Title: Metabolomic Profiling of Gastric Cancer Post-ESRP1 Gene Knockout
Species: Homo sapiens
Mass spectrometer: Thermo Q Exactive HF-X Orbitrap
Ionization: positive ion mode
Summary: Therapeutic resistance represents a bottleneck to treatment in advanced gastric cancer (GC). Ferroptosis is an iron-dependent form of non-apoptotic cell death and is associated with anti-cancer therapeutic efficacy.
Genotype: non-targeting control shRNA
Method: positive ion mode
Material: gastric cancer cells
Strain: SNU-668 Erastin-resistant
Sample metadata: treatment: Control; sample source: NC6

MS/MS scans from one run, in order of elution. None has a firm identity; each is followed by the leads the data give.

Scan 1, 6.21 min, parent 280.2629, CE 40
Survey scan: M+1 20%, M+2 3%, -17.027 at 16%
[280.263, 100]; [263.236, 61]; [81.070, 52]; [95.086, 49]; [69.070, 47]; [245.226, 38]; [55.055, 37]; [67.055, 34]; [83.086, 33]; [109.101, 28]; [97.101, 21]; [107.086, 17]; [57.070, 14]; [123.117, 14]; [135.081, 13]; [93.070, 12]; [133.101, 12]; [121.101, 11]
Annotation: Ion formula C18H34NO+; adduct and structure open.
Peak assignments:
  280.263 C18H34NO+ (precursor)
  245.226 C18H29+ (loss of H2O + NH3)
  135.081 C9H11O+ (loss of C9H23N)
  133.101 C10H13+ (loss of C8H21NO)
  123.117 C9H15+ (loss of C9H19NO)
  121.101 C9H13+ (loss of C9H21NO)
  109.101 C8H13+ (loss of C10H21NO)
  107.086 C8H11+ (loss of C10H23NO)
  97.101 C7H13+ (loss of C11H21NO)
  95.086 C7H11+ (loss of C11H23NO)
  93.070 C7H9+ (loss of C11H25NO)
  83.086 C6H11+ (loss of C12H23NO)
  81.070 C6H9+ (loss of C12H25NO)
  69.070 C5H9+
  67.055 C5H7+
  57.070 C4H9+
  55.055 C4H7+

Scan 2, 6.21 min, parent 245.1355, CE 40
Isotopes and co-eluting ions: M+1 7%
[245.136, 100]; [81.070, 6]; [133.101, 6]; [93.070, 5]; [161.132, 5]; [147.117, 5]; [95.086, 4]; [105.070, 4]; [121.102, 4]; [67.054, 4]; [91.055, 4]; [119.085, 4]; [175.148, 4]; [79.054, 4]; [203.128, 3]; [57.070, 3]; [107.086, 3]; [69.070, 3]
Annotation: Tentative formulas, best first: C16H21S+ (score 0.76, explains 85%). If C16H21S+: main product ions: 175.148 C13H19+, 161.132 C12H17+, 147.117 C11H15+, 133.101 C10H13+, 121.102 C9H13+, 119.085 C9H11+, 107.086 C8H11+, 105.070 C8H9+, 95.086 C7H11+, 93.070 C7H9+, 91.055 C7H7+, 81.070 C6H9+, 79.054 C6H7+, 69.070 C5H9+, 67.054 C5H7+, 57.070 C4H9+.

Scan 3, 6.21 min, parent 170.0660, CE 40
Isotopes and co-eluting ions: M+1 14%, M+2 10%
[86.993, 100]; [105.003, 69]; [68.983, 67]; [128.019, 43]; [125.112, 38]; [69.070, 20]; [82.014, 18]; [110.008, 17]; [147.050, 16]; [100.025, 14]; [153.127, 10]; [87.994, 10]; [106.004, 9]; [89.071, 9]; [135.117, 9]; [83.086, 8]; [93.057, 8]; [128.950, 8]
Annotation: Probably not a sample metabolite as such: magnesium adduct ion, MgC6H12NO3+.

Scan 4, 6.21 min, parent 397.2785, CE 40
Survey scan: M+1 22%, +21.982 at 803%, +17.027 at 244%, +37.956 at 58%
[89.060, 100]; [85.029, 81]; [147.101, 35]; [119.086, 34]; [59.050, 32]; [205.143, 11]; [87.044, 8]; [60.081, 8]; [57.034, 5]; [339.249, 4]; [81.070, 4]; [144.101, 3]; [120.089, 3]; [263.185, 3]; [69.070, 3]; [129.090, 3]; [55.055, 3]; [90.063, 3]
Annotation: Tentative composition C19H41O8+.
Peak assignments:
  205.143 C10H21O4+ (loss of C9H20O4)
  147.101 C7H15O3+
  119.086 C9H11+
  89.060 C4H9O2+
  87.044 C4H7O2+
  85.029 C4H5O2+
  59.050 C3H7O+
  57.034 C3H5O+
Chance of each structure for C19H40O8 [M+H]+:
  CC(CO)OCC(C)OCC(C)OCC(C)OCC(C)OCCOCCO (in silico) 0.07
  COCC(O)COC(C)COC(C)COC(C)COC(C)COC(C)CO 0.05
  not listed 0.88

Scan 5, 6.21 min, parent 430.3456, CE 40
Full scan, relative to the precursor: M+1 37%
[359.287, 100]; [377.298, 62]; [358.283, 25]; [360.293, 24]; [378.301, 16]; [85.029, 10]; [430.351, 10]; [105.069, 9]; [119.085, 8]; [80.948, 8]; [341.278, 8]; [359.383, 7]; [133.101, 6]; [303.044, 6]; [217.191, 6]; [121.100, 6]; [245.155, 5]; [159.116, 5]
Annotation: Small ions: 133.101 C10H13+, 105.069 C8H9+, 85.029 C4H5O2+.

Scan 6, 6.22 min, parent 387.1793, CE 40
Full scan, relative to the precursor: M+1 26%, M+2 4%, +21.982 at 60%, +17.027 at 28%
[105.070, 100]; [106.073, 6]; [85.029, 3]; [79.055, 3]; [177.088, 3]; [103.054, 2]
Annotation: Tentatively Cc1ccc(C2OC3COC(c4ccc(C)cc4)OC3C(C(O)CO)O2)cc1 (C22H26O6, [M+H]+).
Peak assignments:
  105.070 C8H9+
Chance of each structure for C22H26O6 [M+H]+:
  Cc1ccc(C2OC3COC(c4ccc(C)cc4)OC3C(C(O)CO)O2)cc1 0.59
  not listed 0.41

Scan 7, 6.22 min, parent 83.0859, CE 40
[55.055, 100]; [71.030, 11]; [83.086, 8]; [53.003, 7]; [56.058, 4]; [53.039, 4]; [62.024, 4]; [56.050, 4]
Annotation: Neutral losses: C2H4 to 55.055. Small ions: 55.055 C4H7+. The spectrum may be mixed.

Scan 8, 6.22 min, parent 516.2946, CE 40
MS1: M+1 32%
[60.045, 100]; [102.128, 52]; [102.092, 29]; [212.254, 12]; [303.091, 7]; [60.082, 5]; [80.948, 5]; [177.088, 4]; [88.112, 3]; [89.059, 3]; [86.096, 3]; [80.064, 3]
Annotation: Tentative formulas, best first: C29H42NO7+ (score 0.81, explains 66%). If C29H42NO7+: assigned ions: 102.128 C6H16N+, 102.092 C5H12NO+, 60.082 C3H10N+, 60.045 C2H6NO+.

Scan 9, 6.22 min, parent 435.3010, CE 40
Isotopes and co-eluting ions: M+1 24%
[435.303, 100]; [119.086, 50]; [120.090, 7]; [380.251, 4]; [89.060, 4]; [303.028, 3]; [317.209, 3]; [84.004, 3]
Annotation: Small ions: 119.086 C9H11+, 89.060 C4H9O2+. Tentative formulas, best first: C28H39N2O2+ (score 0.15, explains 62%).

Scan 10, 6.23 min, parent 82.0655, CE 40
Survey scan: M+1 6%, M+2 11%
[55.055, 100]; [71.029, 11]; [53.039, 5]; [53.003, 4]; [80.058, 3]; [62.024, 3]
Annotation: Tentative composition C5H8N+.
Peak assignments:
  55.055 C4H7+ (loss of HCN)
  53.039 C4H5+ (loss of CH3N)

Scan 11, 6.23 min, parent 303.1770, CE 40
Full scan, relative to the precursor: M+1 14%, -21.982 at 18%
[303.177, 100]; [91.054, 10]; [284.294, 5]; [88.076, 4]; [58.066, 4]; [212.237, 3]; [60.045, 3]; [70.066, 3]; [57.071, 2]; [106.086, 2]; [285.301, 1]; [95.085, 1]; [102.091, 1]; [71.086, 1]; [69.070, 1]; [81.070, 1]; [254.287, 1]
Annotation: Small ions: 106.086 C4H12NO2+, 102.091 C5H12NO+, 95.085 C7H11+, 91.054 C7H7+, 88.076 C4H10NO+, 81.070 C6H9+, 71.086 C5H11+, 70.066 C4H8N+, 69.070 C5H9+, 60.045 C2H6NO+, 58.066 C3H8N+, 57.071 C4H9+. Often a marker: 91.054 (benzyl or tropylium), 70.066 (proline immonium); isomers are possible.

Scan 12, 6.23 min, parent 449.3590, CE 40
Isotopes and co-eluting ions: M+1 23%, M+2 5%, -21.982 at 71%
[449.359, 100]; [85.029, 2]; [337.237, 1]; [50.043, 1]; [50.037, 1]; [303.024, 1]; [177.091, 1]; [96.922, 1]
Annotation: Tentative composition C26H50NaO4+. This ion alone may not settle the call.

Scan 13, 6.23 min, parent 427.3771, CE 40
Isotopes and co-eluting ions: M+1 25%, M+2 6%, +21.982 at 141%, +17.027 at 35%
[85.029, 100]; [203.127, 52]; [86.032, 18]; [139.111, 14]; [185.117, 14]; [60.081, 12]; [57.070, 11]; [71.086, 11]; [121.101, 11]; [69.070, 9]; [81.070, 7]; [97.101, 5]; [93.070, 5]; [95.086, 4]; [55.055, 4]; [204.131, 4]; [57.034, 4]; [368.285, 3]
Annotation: Tentative composition C26H51O4+. This ion alone may not settle the call.
Peak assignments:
  203.127 C10H19O4+
  185.117 C10H17O3+
  139.111 C9H15O+
  121.101 C9H13+
  97.101 C7H13+
  95.086 C7H11+
  93.070 C7H9+
  85.029 C4H5O2+
  81.070 C6H9+
  71.086 C5H11+
  69.070 C5H9+
  57.070 C4H9+
  55.055 C4H7+

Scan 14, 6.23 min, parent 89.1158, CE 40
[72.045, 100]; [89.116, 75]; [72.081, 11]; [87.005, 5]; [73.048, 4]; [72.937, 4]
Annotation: Unassigned.

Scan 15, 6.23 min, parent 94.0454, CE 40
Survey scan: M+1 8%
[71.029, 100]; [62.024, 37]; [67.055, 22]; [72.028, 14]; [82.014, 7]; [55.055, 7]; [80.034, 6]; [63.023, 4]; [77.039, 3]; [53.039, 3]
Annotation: Not annotated.
